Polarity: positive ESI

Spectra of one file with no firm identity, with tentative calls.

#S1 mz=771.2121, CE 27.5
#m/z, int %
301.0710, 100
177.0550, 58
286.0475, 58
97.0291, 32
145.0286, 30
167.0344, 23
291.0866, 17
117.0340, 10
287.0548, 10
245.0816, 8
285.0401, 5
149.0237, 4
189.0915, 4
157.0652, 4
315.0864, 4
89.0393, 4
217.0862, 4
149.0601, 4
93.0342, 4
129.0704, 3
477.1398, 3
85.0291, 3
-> Ion formula probably C37H39O18+.
Peak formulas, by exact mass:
- 301.0710 = C16H13O6+
- 291.0866 = C15H15O6+
- 287.0548 = C15H11O6+
- 286.0475 = C15H10O6+•
- 285.0401 = C15H9O6+
- 245.0816 = C14H13O4+
- 189.0915 = C12H13O2+
- 177.0550 = C10H9O3+
- 167.0344 = C8H7O4+
- 157.0652 = C11H9O+
- 149.0237 = C8H5O3+
- 145.0286 = C9H5O2+
- 117.0340 = C8H5O+
- 97.0291 = C5H5O2+

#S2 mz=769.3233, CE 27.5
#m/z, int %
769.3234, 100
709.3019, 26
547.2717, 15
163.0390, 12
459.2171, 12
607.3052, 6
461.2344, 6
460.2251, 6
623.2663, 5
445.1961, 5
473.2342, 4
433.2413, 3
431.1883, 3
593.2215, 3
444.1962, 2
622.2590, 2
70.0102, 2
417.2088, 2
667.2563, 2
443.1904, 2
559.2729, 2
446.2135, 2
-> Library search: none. Formula: undetermined. Mass differences fit C2H4O2 to 709.3019, C6H10O4 to 623.2663.

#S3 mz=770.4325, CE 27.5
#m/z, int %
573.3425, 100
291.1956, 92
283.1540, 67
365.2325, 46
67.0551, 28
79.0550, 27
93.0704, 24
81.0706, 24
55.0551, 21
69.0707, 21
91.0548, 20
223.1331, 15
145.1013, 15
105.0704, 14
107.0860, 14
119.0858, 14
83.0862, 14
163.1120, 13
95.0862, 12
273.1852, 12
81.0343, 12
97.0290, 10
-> Likely formula C39H60O14 ([M+NH4]+, ion C39H64NO14+).
Peak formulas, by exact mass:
- 573.3425 = C33H49O8+
- 365.2325 = C21H33O5+
- 291.1956 = C18H27O3+
- 283.1540 = C15H23O5+
- 273.1852 = C18H25O2+
- 223.1331 = C13H19O3+
- 163.1120 = C11H15O+
- 145.1013 = C11H13+
- 119.0858 = C9H11+
- 107.0860 = C8H11+
- 105.0704 = C8H9+
- 97.0290 = C5H5O2+
- 95.0862 = C7H11+
- 93.0704 = C7H9+
- 91.0548 = C7H7+
- 83.0862 = C6H11+
- 81.0706 = C6H9+
- 81.0343 = C5H5O+
- 79.0550 = C6H7+
- 69.0707 = C5H9+
- 67.0551 = C5H7+
- 55.0551 = C4H7+

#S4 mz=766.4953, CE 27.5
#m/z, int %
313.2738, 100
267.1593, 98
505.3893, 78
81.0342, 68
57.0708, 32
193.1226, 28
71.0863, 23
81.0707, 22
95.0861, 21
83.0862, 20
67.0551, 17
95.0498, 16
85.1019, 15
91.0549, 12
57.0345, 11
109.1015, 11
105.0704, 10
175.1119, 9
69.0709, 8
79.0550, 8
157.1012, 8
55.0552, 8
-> Ion formula probably C38H72NO14+.
Peak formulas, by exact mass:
- 313.2738 = C19H37O3+
- 267.1593 = C15H23O4+
- 193.1226 = C12H17O2+
- 175.1119 = C12H15O+
- 157.1012 = C12H13+
- 109.1015 = C8H13+
- 105.0704 = C8H9+
- 95.0861 = C7H11+
- 95.0498 = C6H7O+
- 91.0549 = C7H7+
- 85.1019 = C6H13+
- 83.0862 = C6H11+
- 81.0707 = C6H9+
- 81.0342 = C5H5O+
- 79.0550 = C6H7+
- 71.0863 = C5H11+
- 69.0709 = C5H9+
- 67.0551 = C5H7+
- 57.0708 = C4H9+
- 57.0345 = C3H5O+
- 55.0552 = C4H7+

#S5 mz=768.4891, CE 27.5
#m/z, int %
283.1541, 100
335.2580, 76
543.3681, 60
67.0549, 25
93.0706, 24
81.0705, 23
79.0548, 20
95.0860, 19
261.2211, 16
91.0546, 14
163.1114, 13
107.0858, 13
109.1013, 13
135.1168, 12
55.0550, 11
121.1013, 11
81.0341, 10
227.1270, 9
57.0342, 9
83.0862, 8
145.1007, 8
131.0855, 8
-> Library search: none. Formula: undetermined. Low-mass fragments fit 135.1168 C10H15+, 131.0855 C10H11+, 121.1013 C9H13+, 109.1013 C8H13+, 107.0858 C8H11+, 95.0860 C7H11+, 93.0706 C7H9+, 91.0546 C7H7+, 83.0862 C6H11+, 81.0705 C6H9+, 81.0341 C5H5O+, 79.0548 C6H7+, 67.0549 C5H7+, 57.0342 C3H5O+.

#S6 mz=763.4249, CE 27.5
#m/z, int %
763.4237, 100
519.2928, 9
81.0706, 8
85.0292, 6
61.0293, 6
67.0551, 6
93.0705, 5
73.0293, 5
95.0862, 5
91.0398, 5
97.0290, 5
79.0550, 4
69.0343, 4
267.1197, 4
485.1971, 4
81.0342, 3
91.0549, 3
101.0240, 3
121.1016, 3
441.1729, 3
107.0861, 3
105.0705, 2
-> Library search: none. Formula: undetermined. Low-mass fragments fit 121.1016 C9H13+, 107.0861 C8H11+, 105.0705 C8H9+, 101.0240 C4H5O3+, 97.0290 C5H5O2+, 95.0862 C7H11+, 93.0705 C7H9+, 91.0549 C7H7+, 91.0398 C3H7O3+, 81.0706 C6H9+, 81.0342 C5H5O+, 79.0550 C6H7+. Commonly read as 91.0549 (benzyl or tropylium), though other structures fit.

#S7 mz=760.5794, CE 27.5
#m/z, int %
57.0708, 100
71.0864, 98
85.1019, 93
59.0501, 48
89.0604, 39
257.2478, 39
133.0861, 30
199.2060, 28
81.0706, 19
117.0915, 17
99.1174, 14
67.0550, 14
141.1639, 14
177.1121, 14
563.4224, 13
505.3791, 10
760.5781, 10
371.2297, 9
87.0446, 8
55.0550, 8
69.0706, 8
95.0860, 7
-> Likely formula C38H78O13 ([M+NH4]+, ion C38H82NO13+).
Structure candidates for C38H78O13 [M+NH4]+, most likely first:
- CCCCCCCCCCOCC(C)OCC(C)OCC(C)OCC(C)OCCOCCOCCOCCOCCOCCOCCOCCO (in silico) 0.21
- something else 0.79
Peak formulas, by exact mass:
- 760.5781 = precursor
- 371.2297 = C16H35O9+
- 257.2478 = C16H33O2+
- 199.2060 = C13H27O+
- 177.1121 = C8H17O4+
- 141.1639 = C10H21+
- 133.0861 = C6H13O3+
- 117.0915 = C6H13O2+
- 99.1174 = C7H15+
- 95.0860 = C7H11+
- 89.0604 = C4H9O2+
- 87.0446 = C4H7O2+
- 85.1019 = C6H13+
- 81.0706 = C6H9+
- 71.0864 = C5H11+
- 69.0706 = C5H9+
- 67.0550 = C5H7+
- 59.0501 = C3H7O+
- 57.0708 = C4H9+
- 55.0550 = C4H7+

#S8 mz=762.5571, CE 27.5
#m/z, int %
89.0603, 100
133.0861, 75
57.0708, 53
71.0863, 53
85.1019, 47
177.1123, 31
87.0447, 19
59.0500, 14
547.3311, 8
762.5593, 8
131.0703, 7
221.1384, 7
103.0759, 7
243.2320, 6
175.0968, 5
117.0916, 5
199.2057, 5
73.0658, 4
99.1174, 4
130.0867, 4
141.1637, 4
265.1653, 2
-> Likely formula C37H76O14 ([M+NH4]+, ion C37H80NO14+). Likely class: Organooxygen compounds.
Structure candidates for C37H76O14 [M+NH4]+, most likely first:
- CCCCCCCCCCCOCCOCCOCCOCCOCCOCCOCCOCCOCCOCCOCCOCCOCCO 0.46
- something else 0.54
Peak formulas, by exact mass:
- 762.5593 = precursor
- 243.2320 = C15H31O2+
- 221.1384 = C10H21O5+
- 199.2057 = C13H27O+
- 177.1123 = C8H17O4+
- 175.0968 = C8H15O4+
- 133.0861 = C6H13O3+
- 131.0703 = C6H11O3+
- 117.0916 = C6H13O2+
- 103.0759 = C5H11O2+
- 89.0603 = C4H9O2+
- 87.0447 = C4H7O2+
- 85.1019 = C6H13+
- 73.0658 = C4H9O+
- 71.0863 = C5H11+
- 59.0500 = C3H7O+
- 57.0708 = C4H9+

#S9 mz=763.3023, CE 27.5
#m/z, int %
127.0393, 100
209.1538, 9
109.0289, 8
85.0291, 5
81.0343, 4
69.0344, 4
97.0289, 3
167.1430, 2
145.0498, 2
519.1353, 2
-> Ion formula probably C34H51O19+.
Peak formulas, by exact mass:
- 209.1538 = C13H21O2+
- 127.0393 = C6H7O3+
- 109.0289 = C6H5O2+
- 85.0291 = C4H5O2+
- 81.0343 = C5H5O+

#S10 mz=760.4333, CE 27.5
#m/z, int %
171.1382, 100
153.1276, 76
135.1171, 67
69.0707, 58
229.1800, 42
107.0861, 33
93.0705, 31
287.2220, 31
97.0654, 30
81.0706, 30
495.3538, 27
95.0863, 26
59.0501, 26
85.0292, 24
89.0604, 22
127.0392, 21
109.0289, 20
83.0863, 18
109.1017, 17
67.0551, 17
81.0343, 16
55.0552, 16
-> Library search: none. Formula: undetermined. Low-mass fragments fit 171.1382 C10H19O2+, 153.1276 C10H17O+, 135.1171 C10H15+, 127.0392 C6H7O3+, 109.1017 C8H13+, 109.0289 C6H5O2+, 107.0861 C8H11+, 97.0654 C6H9O+, 95.0863 C7H11+, 93.0705 C7H9+, 89.0604 C4H9O2+, 85.0292 C4H5O2+, 81.0706 C6H9+. Commonly read as 89.0604 (polyethylene glycol unit), though other structures fit.

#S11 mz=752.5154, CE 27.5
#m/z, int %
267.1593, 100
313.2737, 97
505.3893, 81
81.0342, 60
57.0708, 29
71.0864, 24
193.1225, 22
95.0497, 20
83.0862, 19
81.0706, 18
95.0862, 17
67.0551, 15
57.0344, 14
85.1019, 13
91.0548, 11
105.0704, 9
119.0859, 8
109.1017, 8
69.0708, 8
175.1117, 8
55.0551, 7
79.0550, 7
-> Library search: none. Formula: undetermined. Low-mass fragments fit 119.0859 C9H11+, 109.1017 C8H13+, 105.0704 C8H9+, 95.0862 C7H11+, 95.0497 C6H7O+, 91.0548 C7H7+, 85.1019 C6H13+, 83.0862 C6H11+, 81.0706 C6H9+, 81.0342 C5H5O+, 79.0550 C6H7+.

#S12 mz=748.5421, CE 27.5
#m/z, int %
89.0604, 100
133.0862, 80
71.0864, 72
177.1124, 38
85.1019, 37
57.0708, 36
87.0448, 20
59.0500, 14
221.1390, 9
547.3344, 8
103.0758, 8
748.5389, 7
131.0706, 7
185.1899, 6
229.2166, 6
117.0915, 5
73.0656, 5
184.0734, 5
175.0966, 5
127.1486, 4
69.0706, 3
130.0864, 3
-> Tentatively CCCCCCCCCCOCCOCCOCCOCCOCCOCCOCCOCCOCCOCCOCCOCCOCCO or a related isomer (C36H74O14, [M+NH4]+). Likely class: Organooxygen compounds.
Structure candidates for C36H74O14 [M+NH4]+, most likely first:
- CCCCCCCCCCOCCOCCOCCOCCOCCOCCOCCOCCOCCOCCOCCOCCOCCO 0.58
- something else 0.42
Peak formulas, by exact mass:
- 748.5389 = precursor
- 547.3344 = C24H51O13+
- 229.2166 = C14H29O2+
- 221.1390 = C10H21O5+
- 185.1899 = C12H25O+
- 177.1124 = C8H17O4+
- 175.0966 = C8H15O4+
- 133.0862 = C6H13O3+
- 131.0706 = C6H11O3+
- 117.0915 = C6H13O2+
- 103.0758 = C5H11O2+
- 89.0604 = C4H9O2+
- 87.0448 = C4H7O2+
- 85.1019 = C6H13+
- 73.0656 = C4H9O+
- 71.0864 = C5H11+
- 59.0500 = C3H7O+
- 57.0708 = C4H9+

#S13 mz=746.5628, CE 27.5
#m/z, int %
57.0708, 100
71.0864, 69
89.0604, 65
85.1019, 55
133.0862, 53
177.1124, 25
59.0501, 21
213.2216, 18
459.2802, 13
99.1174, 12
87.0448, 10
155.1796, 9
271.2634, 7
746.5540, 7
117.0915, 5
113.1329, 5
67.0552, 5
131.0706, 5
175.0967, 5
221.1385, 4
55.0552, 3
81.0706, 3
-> Likely formula C37H76O13 ([M+NH4]+, ion C37H80NO13+).
Structure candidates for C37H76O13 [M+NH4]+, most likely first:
- CCCCCCCCCCOCC(C)OCC(C)OCC(C)OCCOCCOCCOCCOCCOCCOCCOCCOCCO (in silico) 0.18
- something else 0.82
Peak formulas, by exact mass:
- 459.2802 = C20H43O11+
- 271.2634 = C17H35O2+
- 221.1385 = C10H21O5+
- 213.2216 = C14H29O+
- 177.1124 = C8H17O4+
- 175.0967 = C8H15O4+
- 155.1796 = C11H23+
- 133.0862 = C6H13O3+
- 131.0706 = C6H11O3+
- 117.0915 = C6H13O2+
- 113.1329 = C8H17+
- 99.1174 = C7H15+
- 89.0604 = C4H9O2+
- 87.0448 = C4H7O2+
- 85.1019 = C6H13+
- 71.0864 = C5H11+
- 67.0552 = C5H7+
- 59.0501 = C3H7O+
- 57.0708 = C4H9+

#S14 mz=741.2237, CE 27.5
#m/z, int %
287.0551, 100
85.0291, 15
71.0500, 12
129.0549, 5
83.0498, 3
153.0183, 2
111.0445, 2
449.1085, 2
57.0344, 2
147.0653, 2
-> Tentatively CC1OC(Oc2c(-c3ccc(O)cc3)oc3cc(OC4OC(CO)C(O)C(O)C4OC4OC(C)C(O)C(O)C4O)cc(O)c3c2=O)C(O)C(O)C1O or a related isomer (C33H40O19, [M+H]+). Likely class: Flavonoids.
Structure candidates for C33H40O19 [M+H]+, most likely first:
- Kaempferol-3-Glucoside-2''-Rhamnoside-7-Rhamnoside, CC1OC(Oc2cc(O)c3c(=O)c(OC4OC(CO)C(O)C(O)C4OC4OC(C)C(O)C(O)C4O)c(-c4ccc(O)cc4)oc3c2)C(O)C(O)C1O 0.16
- CC1OC(Oc2cc(O)c3c(=O)c(OC4OC(C)C(O)C(O)C4OC4OC(CO)C(O)C(O)C4O)c(-c4ccc(O)cc4)oc3c2)C(O)C(O)C1O 0.10
- CC1OC(Oc2c(-c3ccc(O)cc3)oc3cc(OC4OC(CO)C(O)C(O)C4OC4OC(C)C(O)C(O)C4O)cc(O)c3c2=O)C(O)C(O)C1O 0.09
- CC1OC(Oc2cc(O)c3c(=O)c(OC4OC(C)C(OC5OC(CO)C(O)C(O)C5O)C(O)C4O)c(-c4ccc(O)cc4)oc3c2)C(O)C(O)C1O 0.08
- something else 0.57
Peak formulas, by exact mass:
- 287.0551 = C15H11O6+
- 129.0549 = C6H9O3+
- 85.0291 = C4H5O2+
- 71.0500 = C4H7O+

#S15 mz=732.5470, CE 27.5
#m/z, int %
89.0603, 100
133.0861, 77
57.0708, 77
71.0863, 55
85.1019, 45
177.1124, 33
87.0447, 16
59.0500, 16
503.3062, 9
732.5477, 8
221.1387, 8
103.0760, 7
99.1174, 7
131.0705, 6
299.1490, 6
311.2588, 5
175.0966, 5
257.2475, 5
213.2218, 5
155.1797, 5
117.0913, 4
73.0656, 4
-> Likely formula C36H74O13 ([M+NH4]+, ion C36H78NO13+). Likely class: Organooxygen compounds.
Structure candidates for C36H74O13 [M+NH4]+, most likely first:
- CCCCCCCCCCCCOCCOCCOCCOCCOCCOCCOCCOCCOCCOCCOCCOCCO 0.46
- something else 0.54
Peak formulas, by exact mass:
- 732.5477 = precursor
- 503.3062 = C22H47O12+
- 311.2588 = C19H35O3+
- 299.1490 = C15H23O6+
- 257.2475 = C16H33O2+
- 221.1387 = C10H21O5+
- 213.2218 = C14H29O+
- 177.1124 = C8H17O4+
- 175.0966 = C8H15O4+
- 155.1797 = C11H23+
- 133.0861 = C6H13O3+
- 131.0705 = C6H11O3+
- 117.0913 = C6H13O2+
- 103.0760 = C5H11O2+
- 99.1174 = C7H15+
- 89.0603 = C4H9O2+
- 87.0447 = C4H7O2+
- 85.1019 = C6H13+
- 73.0656 = C4H9O+
- 71.0863 = C5H11+
- 59.0500 = C3H7O+
- 57.0708 = C4H9+

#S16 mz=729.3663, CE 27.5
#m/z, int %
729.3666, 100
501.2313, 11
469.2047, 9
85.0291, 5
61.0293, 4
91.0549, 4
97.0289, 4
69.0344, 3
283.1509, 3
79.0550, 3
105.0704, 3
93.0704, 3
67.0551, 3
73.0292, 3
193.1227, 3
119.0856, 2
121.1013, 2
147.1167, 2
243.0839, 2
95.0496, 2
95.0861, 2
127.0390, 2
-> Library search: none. Formula: undetermined. Low-mass fragments fit 147.1167 C11H15+, 127.0390 C6H7O3+, 121.1013 C9H13+, 119.0856 C9H11+, 105.0704 C8H9+, 97.0289 C5H5O2+, 95.0861 C7H11+, 95.0496 C6H7O+, 93.0704 C7H9+, 91.0549 C7H7+, 85.0291 C4H5O2+. Commonly read as 91.0549 (benzyl or tropylium), though other structures fit.

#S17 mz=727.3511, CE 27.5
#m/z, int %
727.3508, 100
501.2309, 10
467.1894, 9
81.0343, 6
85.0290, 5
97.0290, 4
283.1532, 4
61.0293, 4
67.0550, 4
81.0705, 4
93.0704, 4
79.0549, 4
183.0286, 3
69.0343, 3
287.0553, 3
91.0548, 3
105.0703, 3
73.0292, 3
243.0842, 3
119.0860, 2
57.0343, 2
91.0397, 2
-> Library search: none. Ranked ion formulas (unconfirmed): C34H56NaO15+, score 0.26. Low-mass fragments fit 119.0860 C9H11+, 105.0703 C8H9+, 97.0290 C5H5O2+, 93.0704 C7H9+, 91.0548 C7H7+, 91.0397 C3H7O3+, 85.0290 C4H5O2+, 81.0705 C6H9+, 81.0343 C5H5O+, 79.0549 C6H7+, 73.0292 C3H5O2+, 67.0550 C5H7+. Commonly read as 91.0548 (benzyl or tropylium), though other structures fit.

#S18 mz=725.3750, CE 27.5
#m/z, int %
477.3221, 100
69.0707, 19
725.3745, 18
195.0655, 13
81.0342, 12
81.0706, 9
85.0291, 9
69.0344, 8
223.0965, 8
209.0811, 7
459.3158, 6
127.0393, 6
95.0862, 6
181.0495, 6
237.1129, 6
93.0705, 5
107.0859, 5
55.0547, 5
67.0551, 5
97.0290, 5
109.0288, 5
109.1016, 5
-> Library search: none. Ranked ion formulas (unconfirmed): C37H57O14+, score 0.58. Top candidate: [M+H]+ of C37H56O14. If C37H57O14+: peaks explained: 477.3221 C28H45O6+, 237.1129 C13H17O4+, 223.0965 C12H15O4+, 209.0811 C11H13O4+, 195.0655 C10H11O4+, 181.0495 C9H9O4+, 127.0393 C6H7O3+, 109.1016 C8H13+, 109.0288 C6H5O2+, 107.0859 C8H11+, 97.0290 C5H5O2+, 95.0862 C7H11+, 93.0705 C7H9+, 85.0291 C4H5O2+, 81.0706 C6H9+, 81.0342 C5H5O+, 69.0707 C5H9+, 69.0344 C4H5O+, 67.0551 C5H7+, 55.0547 C4H7+.

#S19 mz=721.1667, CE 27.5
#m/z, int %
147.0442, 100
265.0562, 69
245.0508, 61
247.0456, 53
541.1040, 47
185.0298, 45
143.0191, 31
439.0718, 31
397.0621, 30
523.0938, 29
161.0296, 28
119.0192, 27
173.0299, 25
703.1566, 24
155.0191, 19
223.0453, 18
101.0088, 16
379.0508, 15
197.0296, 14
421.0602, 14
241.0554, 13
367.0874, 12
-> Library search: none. Formula: undetermined. Mass differences fit H2O to 703.1566, C6H12O6 to 541.1040, C12H20O10 to 397.0621.

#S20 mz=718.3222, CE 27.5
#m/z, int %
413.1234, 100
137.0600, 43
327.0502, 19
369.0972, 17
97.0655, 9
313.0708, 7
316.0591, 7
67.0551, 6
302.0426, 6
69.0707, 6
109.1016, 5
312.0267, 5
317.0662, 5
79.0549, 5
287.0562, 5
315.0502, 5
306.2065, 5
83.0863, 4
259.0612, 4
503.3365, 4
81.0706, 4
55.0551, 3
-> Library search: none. Ranked ion formulas (unconfirmed): C40H48NO11+, score 0.43. Low-mass fragments fit 109.1016 C8H13+, 97.0655 C6H9O+, 79.0549 C6H7+.

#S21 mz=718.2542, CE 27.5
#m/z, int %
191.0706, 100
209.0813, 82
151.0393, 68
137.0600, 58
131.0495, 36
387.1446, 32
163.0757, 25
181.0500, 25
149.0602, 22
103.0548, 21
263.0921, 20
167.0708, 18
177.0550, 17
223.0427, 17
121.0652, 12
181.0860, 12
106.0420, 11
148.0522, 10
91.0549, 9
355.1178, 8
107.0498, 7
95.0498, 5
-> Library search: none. Ranked ion formulas (unconfirmed): C31H44NO18+, score 0.40. Low-mass fragments fit 167.0708 C9H11O3+, 121.0652 C8H9O+, 107.0498 C7H7O+, 103.0548 C8H7+, 95.0498 C6H7O+, 91.0549 C7H7+.

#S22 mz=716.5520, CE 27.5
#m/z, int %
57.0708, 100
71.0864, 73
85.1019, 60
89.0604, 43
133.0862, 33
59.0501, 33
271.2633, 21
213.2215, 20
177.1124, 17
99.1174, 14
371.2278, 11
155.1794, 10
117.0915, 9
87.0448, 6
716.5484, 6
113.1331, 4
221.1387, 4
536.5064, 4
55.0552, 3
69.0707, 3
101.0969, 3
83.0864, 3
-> Likely formula C36H74O12 ([M+NH4]+, ion C36H78NO12+). Likely class: Organooxygen compounds.
Structure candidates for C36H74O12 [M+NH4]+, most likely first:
- CCCCCCCCCCOCC(C)OCC(C)OCC(C)OCC(C)OCCOCCOCCOCCOCCOCCOCCO (in silico) 0.16
- something else 0.84
Peak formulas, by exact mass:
- 716.5484 = precursor
- 536.5064 = C34H66NO3+
- 371.2278 = C16H35O9+
- 271.2633 = C17H35O2+
- 221.1387 = C10H21O5+
- 213.2215 = C14H29O+
- 177.1124 = C8H17O4+
- 155.1794 = C11H23+
- 133.0862 = C6H13O3+
- 117.0915 = C6H13O2+
- 113.1331 = C8H17+
- 99.1174 = C7H15+
- 89.0604 = C4H9O2+
- 87.0448 = C4H7O2+
- 85.1019 = C6H13+
- 71.0864 = C5H11+
- 59.0501 = C3H7O+
- 57.0708 = C4H9+
